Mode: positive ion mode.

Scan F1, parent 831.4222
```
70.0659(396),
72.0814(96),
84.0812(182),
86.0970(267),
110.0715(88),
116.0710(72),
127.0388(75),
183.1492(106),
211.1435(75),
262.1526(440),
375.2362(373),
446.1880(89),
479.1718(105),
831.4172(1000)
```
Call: Fragments with one fitting formula: 127.0388 C6H7O3+, 110.0715 C5H8N3+, 84.0812 C5H10N+. Often a marker: 110.0715 (histidine immonium), 84.0812 (lysine or pipecolate immonium); isomers are possible. Formula: undetermined. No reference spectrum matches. Retention time: 524 s.

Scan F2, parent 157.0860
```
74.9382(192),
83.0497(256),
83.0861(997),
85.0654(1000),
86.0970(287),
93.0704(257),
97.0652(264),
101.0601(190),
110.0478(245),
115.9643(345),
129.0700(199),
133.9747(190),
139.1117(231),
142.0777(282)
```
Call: Losses from the precursor: C2H4O2 to 97.0652, CH2O2 + H2O to 93.0704, C2H2O3 to 83.0861. Fragments with one fitting formula: 97.0652 C6H9O+, 85.0654 C5H9O+, 83.0861 C6H11+. Formula: undetermined. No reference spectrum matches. Retention time: 524 s.

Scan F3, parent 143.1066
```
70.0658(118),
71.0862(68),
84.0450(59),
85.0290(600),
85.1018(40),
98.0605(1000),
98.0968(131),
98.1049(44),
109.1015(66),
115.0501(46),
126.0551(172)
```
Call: Fragments with one fitting formula: 98.0968 C6H12N+, 98.0605 C5H8NO+, 85.0290 C4H5O2+. Formula: undetermined. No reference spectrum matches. Retention time: 523 s.

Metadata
Sample origin: Streptomyces clavuligerus
This injection: genotype: wild type; strain: ATCC 27064
Data set: Streptomyces clavuligerus Lab
Repository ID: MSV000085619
